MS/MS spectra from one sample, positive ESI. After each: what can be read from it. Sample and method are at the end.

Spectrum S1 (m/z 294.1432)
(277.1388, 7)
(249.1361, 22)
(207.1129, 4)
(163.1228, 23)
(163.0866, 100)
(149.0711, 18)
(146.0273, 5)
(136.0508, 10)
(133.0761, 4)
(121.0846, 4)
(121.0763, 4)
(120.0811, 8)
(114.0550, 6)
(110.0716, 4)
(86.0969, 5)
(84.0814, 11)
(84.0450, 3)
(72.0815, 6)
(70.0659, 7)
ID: Fragments with one fitting formula: 163.1228 C10H15N2+, 163.0866 C9H11N2O+, 120.0811 C8H10N+, 114.0550 C5H8NO2+, 86.0969 C5H12N+, 84.0814 C5H10N+. tR 4.6 min.

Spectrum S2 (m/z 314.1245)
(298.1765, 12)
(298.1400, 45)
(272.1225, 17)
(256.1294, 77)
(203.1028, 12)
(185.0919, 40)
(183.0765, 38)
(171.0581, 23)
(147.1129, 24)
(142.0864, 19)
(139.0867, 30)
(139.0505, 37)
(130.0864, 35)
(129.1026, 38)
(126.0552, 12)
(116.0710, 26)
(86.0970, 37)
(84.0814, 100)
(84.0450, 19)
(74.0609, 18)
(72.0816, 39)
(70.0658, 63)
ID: Fragments with one fitting formula: 147.1129 C6H15N2O2+, 142.0864 C7H12NO2+, 139.0867 C7H11N2O+, 139.0505 C6H7N2O2+, 130.0864 C6H12NO2+, 129.1026 C6H13N2O+, 126.0552 C6H8NO2+, 116.0710 C5H10NO2+, 86.0970 C5H12N+, 84.0814 C5H10N+, 84.0450 C4H6NO+. tR 4.3 min.

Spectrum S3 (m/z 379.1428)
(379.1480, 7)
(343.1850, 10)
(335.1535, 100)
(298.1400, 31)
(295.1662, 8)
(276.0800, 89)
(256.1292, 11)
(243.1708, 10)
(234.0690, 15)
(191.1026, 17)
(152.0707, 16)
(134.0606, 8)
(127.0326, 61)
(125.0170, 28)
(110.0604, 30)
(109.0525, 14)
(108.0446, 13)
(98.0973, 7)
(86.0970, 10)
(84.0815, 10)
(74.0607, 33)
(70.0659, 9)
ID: Precursor loses CO2 to 335.1535. Fragments with one fitting formula: 152.0707 C8H10NO2+, 110.0604 C6H8NO+, 108.0446 C6H6NO+, 86.0970 C5H12N+. tR 4.5 min.

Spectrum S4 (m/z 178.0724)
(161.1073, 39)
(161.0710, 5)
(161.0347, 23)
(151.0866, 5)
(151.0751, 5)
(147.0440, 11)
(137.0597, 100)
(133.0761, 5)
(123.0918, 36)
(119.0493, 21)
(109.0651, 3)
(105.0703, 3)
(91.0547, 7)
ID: The ion is C7H8N5O+. This scan alone may not settle the call. tR 4.6 min.

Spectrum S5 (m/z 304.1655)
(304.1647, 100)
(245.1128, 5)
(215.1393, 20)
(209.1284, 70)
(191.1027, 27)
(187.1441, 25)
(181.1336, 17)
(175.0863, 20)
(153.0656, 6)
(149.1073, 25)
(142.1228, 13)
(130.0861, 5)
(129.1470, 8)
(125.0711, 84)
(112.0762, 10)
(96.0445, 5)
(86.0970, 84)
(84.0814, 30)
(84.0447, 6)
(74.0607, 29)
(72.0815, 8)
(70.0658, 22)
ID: Tentative composition C16H22N3O3+. tR 4.7 min.
Assigned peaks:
304.1647 = C16H22N3O3+ precursor
215.1393 = C10H19N2O3+ loss of C6H3N
209.1284 = C11H17N2O2+ loss of C5H5NO
181.1336 = C10H17N2O+
175.0863 = C10H11N2O+
153.0656 = C7H9N2O2+
149.1073 = C9H13N2+
142.1228 = C8H16NO+
130.0861 = C6H12NO2+
125.0711 = C6H9N2O+
112.0762 = C6H10NO+
96.0445 = C5H6NO+
86.0970 = C5H12N+
84.0814 = C5H10N+
84.0447 = C4H6NO+
74.0607 = C3H8NO+
72.0815 = C4H10N+
70.0658 = C4H8N+

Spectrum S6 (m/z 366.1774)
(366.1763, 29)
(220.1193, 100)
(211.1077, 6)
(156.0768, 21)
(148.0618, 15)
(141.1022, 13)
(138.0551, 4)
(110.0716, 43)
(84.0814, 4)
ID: Tentative composition C16H24N5O5+. This ion alone may not settle the call. tR 4.5 min.
Assigned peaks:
366.1763 = C16H24N5O5+ precursor
220.1193 = C10H14N5O+
211.1077 = C10H15N2O3+
156.0768 = C6H10N3O2+
148.0618 = C6H6N5+
141.1022 = C7H13N2O+
110.0716 = C5H8N3+

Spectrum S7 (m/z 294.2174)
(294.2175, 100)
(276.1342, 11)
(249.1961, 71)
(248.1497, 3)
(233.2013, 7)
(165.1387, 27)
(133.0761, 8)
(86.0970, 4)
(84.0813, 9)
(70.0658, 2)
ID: Ion C16H28N3O2+, likely [M+H]+ of C16H27N3O2; structure open. tR 4.9 min.
Assigned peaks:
294.2175 = C16H28N3O2+ precursor
249.1961 = C15H25N2O+ loss of CH3NO
233.2013 = C15H25N2+ loss of CH3NO2
165.1387 = C10H17N2+
133.0761 = C8H9N2+
86.0970 = C5H12N+
84.0813 = C5H10N+

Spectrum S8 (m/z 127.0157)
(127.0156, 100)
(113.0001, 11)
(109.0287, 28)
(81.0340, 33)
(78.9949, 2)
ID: The ion is C2H8O4P+. tR 4.7 min.

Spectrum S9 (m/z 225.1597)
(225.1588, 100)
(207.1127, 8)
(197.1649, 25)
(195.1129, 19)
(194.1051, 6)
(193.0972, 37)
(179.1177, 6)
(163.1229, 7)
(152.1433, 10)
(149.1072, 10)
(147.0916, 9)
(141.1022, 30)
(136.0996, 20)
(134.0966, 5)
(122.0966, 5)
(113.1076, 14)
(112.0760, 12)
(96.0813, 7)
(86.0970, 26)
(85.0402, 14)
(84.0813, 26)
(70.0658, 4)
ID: Ion C12H21N2O2+, likely [M+H]+ of C12H20N2O2; structure open. tR 4.5 min.
Assigned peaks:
225.1588 = C12H21N2O2+ precursor
197.1649 = C11H21N2O+ loss of CO
195.1129 = C10H15N2O2+ loss of C2H6
179.1177 = C10H15N2O+ loss of C2H6O
163.1229 = C10H15N2+ loss of C2H6O2
152.1433 = C10H18N+ loss of C2H3NO2
149.1072 = C9H13N2+ loss of C3H8O2
147.0916 = C9H11N2+ loss of C3H10O2
141.1022 = C7H13N2O+ loss of C5H8O
136.0996 = C8H12N2+•
134.0966 = C9H12N+ loss of C3H9NO2
122.0966 = C8H12N+
113.1076 = C6H13N2+
112.0760 = C6H10NO+
96.0813 = C6H10N+
86.0970 = C5H12N+
85.0402 = C3H5N2O+
84.0813 = C5H10N+
70.0658 = C4H8N+

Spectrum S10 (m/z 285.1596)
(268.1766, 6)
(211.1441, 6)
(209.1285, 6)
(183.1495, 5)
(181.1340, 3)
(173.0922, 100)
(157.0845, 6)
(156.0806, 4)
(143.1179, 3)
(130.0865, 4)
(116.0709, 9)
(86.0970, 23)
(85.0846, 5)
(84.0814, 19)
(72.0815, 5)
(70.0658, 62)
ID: Tentative composition C17H21N2O2+. tR 4.7 min.
Assigned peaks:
209.1285 = C11H17N2O2+ loss of C6H4
156.0806 = C11H10N+
130.0865 = C6H12NO2+
116.0709 = C5H10NO2+
86.0970 = C5H12N+
84.0814 = C5H10N+
72.0815 = C4H10N+
70.0658 = C4H8N+

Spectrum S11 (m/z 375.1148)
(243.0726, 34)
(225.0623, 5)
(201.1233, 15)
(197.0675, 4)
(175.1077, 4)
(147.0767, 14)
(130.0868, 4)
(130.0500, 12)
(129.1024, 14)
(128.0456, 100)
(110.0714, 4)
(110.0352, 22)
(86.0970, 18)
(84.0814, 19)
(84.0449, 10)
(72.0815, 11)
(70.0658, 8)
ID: [M+H]+ of C13H18N4O9; best candidate, uncertain: Nc1c(C(=O)NC(CC(=O)O)C(=O)O)ncn1C1OC(CO)C(O)C1O. tR 4.8 min.
Assigned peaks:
243.0726 = C8H11N4O5+
225.0623 = C8H9N4O4+
201.1233 = C9H17N2O3+
147.0767 = C5H11N2O3+
129.1024 = C6H13N2O+
128.0456 = C4H6N3O2+
110.0714 = C5H8N3+
110.0352 = C4H4N3O+
86.0970 = C5H12N+
84.0814 = C5H10N+
84.0449 = C4H6NO+
72.0815 = C4H10N+
70.0658 = C4H8N+
Possible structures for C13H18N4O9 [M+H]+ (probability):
Nc1c(C(=O)NC(CC(=O)O)C(=O)O)ncn1C1OC(CO)C(O)C1O, p=0.63
none of these, p=0.37

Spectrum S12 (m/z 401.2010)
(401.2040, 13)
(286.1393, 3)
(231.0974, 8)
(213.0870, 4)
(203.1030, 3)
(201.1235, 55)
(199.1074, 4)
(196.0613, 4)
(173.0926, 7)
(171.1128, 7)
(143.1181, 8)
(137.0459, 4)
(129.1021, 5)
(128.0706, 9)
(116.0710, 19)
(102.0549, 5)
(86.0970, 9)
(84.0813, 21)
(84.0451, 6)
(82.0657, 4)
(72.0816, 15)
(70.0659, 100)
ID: Fragments with one fitting formula: 173.0926 C7H13N2O3+, 171.1128 C8H15N2O2+, 143.1181 C7H15N2O+, 128.0706 C6H10NO2+, 116.0710 C5H10NO2+, 86.0970 C5H12N+, 84.0813 C5H10N+. tR 4.6 min.

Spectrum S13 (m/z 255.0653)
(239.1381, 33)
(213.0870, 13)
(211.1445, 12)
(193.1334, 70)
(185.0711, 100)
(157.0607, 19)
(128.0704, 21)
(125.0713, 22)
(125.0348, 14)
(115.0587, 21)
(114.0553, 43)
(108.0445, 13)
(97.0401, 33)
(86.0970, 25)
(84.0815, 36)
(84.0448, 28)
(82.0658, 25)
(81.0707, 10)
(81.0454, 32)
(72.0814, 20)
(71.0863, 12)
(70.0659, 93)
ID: Fragments with one fitting formula: 128.0704 C6H10NO2+, 125.0713 C6H9N2O+, 125.0348 C5H5N2O2+, 114.0553 C5H8NO2+, 108.0445 C6H6NO+, 97.0401 C4H5N2O+, 86.0970 C5H12N+, 84.0448 C4H6NO+. tR 4.7 min.

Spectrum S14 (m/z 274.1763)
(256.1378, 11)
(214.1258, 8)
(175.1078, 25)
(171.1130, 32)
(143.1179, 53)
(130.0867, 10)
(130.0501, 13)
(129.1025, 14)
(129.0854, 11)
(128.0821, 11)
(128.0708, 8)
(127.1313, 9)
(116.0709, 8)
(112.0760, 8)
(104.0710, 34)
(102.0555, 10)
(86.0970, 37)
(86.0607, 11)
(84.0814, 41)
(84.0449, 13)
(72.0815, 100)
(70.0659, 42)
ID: Tentative composition C12H24N3O4+. tR 4.7 min.
Assigned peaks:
175.1078 = C7H15N2O3+ loss of C5H9NO
171.1130 = C8H15N2O2+
143.1179 = C7H15N2O+
130.0867 = C6H12NO2+
130.0501 = C5H8NO3+
129.1025 = C6H13N2O+
128.0821 = C5H10N3O+
128.0708 = C6H10NO2+
116.0709 = C5H10NO2+
112.0760 = C6H10NO+
104.0710 = C4H10NO2+
102.0555 = C4H8NO2+
86.0970 = C5H12N+
86.0607 = C4H8NO+
84.0814 = C5H10N+
84.0449 = C4H6NO+
72.0815 = C4H10N+
70.0659 = C4H8N+

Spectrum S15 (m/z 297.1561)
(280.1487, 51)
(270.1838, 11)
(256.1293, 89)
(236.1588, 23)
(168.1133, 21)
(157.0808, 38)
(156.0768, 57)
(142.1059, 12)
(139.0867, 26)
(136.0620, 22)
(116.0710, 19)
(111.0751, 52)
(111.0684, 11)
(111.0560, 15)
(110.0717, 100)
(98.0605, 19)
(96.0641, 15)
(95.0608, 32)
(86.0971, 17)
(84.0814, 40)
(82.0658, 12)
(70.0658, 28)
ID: Tentative composition C13H21N4O4+. This scan alone may not settle the call. tR 4.4 min.
Assigned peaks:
256.1293 = C11H18N3O4+ loss of C2H3N
168.1133 = C8H14N3O+
156.0768 = C6H10N3O2+
139.0867 = C7H11N2O+
116.0710 = C5H10NO2+
111.0560 = C5H7N2O+
110.0717 = C5H8N3+
98.0605 = C5H8NO+
95.0608 = C5H7N2+
86.0971 = C5H12N+
84.0814 = C5H10N+
82.0658 = C5H8N+
70.0658 = C4H8N+

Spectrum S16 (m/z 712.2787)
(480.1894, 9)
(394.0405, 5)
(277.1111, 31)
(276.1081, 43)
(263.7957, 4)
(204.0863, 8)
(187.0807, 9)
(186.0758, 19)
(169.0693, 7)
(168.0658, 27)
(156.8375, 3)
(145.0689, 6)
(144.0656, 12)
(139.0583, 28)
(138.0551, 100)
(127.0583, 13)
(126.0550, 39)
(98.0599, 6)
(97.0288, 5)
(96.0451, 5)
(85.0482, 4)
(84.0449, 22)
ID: Fragments with one fitting formula: 168.0658 C8H10NO3+, 144.0656 C6H10NO3+, 138.0551 C7H8NO2+, 126.0550 C6H8NO2+, 98.0599 C5H8NO+, 84.0449 C4H6NO+. tR 4.5 min.

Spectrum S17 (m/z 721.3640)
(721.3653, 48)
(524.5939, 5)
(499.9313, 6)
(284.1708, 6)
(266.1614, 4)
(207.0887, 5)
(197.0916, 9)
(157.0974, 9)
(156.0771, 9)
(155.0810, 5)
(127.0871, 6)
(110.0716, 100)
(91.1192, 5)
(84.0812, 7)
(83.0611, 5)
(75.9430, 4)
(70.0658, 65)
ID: Fragments with one fitting formula: 157.0974 C7H13N2O2+, 156.0771 C6H10N3O2+, 127.0871 C6H11N2O+, 110.0716 C5H8N3+, 84.0812 C5H10N+. tR 4.5 min.

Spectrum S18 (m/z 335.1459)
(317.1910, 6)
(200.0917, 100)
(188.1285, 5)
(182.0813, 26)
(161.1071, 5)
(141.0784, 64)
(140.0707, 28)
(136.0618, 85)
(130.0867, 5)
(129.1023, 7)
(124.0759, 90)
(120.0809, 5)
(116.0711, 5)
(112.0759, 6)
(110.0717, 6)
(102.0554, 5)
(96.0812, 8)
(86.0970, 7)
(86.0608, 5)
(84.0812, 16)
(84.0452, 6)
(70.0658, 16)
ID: Fragments with one fitting formula: 140.0707 C7H10NO2+, 136.0618 C5H6N5+, 130.0867 C6H12NO2+, 129.1023 C6H13N2O+, 124.0759 C7H10NO+, 120.0809 C8H10N+, 116.0711 C5H10NO2+, 112.0759 C6H10NO+, 110.0717 C5H8N3+, 102.0554 C4H8NO2+, 96.0812 C6H10N+, 86.0970 C5H12N+, 84.0812 C5H10N+. Formula candidates: C14H19N6O4+ (score 0.24, explains 87%). tR 4.8 min.

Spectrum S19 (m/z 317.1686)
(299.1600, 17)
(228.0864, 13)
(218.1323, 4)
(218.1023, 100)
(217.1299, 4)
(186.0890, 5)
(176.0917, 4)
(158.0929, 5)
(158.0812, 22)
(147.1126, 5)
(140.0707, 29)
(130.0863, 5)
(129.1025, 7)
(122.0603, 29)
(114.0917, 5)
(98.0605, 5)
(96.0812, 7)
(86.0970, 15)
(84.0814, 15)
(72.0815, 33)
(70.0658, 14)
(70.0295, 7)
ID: Fragments with one fitting formula: 158.0929 C6H12N3O2+, 130.0863 C6H12NO2+, 129.1025 C6H13N2O+, 122.0603 C7H8NO+, 114.0917 C6H12NO+, 98.0605 C5H8NO+, 96.0812 C6H10N+, 86.0970 C5H12N+, 84.0814 C5H10N+. tR 4.9 min.

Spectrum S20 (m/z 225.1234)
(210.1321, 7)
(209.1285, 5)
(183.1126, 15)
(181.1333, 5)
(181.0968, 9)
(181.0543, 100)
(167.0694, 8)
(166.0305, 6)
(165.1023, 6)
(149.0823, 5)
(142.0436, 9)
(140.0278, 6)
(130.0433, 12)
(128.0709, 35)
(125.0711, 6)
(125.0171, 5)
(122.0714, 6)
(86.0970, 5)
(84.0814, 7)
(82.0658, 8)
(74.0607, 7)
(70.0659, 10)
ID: Tentative composition C11H17N2O3+. Some main peaks are unassigned, so the spectrum may be mixed. tR 4.3 min.

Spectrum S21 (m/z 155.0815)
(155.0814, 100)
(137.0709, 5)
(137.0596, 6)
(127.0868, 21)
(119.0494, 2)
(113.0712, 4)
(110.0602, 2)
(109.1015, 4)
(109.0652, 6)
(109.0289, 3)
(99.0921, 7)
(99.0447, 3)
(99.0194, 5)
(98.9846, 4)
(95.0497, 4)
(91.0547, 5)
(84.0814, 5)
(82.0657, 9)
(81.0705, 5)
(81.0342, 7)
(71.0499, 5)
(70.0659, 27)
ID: [M+H]+ of C7H10N2O2; probably Cyclo-prolylglycine, O=C1NCC(=O)N2CCCC12 or a near isomer. tR 4.9 min.
Assigned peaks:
155.0814 = C7H11N2O2+ precursor
137.0709 = C7H9N2O+ loss of H2O
127.0868 = C6H11N2O+ loss of CO
113.0712 = C5H9N2O+ loss of C2H2O
110.0602 = C6H8NO+ loss of CH3NO
109.0289 = C6H5O2+ loss of CH6N2
99.0921 = C5H11N2+ loss of C2O2
99.0447 = C5H7O2+ loss of C2H4N2
99.0194 = C3H3N2O2+ loss of C4H8
95.0497 = C6H7O+ loss of CH4N2O
84.0814 = C5H10N+ loss of C2HNO2
82.0657 = C5H8N+ loss of C2H3NO2
81.0705 = C6H9+ loss of CH2N2O2
81.0342 = C5H5O+ loss of C2H6N2O
71.0499 = C4H7O+ loss of C3H4N2O
70.0659 = C4H8N+ loss of C3H3NO2
Possible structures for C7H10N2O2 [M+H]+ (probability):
Cyclo-prolylglycine, O=C1NCC(=O)N2CCCC12, p=0.39
3-prop-2-enylpiperazine-2,5-dione, C=CCC1NC(=O)CNC1=O, p=0.11
3-prop-1-en-2-ylpiperazine-2,5-dione, C=C(C)C1NC(=O)CNC1=O, p=0.06
none of these, p=0.44

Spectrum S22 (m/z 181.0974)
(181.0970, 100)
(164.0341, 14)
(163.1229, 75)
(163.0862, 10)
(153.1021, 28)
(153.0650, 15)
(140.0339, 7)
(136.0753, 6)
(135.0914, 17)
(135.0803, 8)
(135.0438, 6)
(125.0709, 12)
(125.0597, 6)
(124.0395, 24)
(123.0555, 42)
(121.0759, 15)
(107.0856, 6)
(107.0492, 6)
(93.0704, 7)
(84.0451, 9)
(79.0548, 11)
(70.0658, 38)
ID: Tentative composition C9H13N2O2+. tR 4.8 min.
Assigned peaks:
181.0970 = C9H13N2O2+ precursor
163.0862 = C9H11N2O+ loss of H2O
153.1021 = C8H13N2O+ loss of CO
136.0753 = C8H10NO+ loss of CH3NO
135.0914 = C8H11N2+ loss of CH2O2
135.0438 = C8H7O2+ loss of CH6N2
125.0709 = C6H9N2O+ loss of C3H4O
124.0395 = C6H6NO2+ loss of C3H7N
123.0555 = C6H7N2O+ loss of C3H6O
121.0759 = C7H9N2+ loss of C2H4O2
107.0856 = C8H11+ loss of CH2N2O2
107.0492 = C7H7O+ loss of C2H6N2O
93.0704 = C7H9+ loss of C2H4N2O2
84.0451 = C4H6NO+ loss of C5H7NO
79.0548 = C6H7+
70.0658 = C4H8N+

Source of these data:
Source: Streptomyces cattleya
Mass spectrometer: Q Exactive
This injection: genotype: wild type; medium: R5A; extract: methanol
Study: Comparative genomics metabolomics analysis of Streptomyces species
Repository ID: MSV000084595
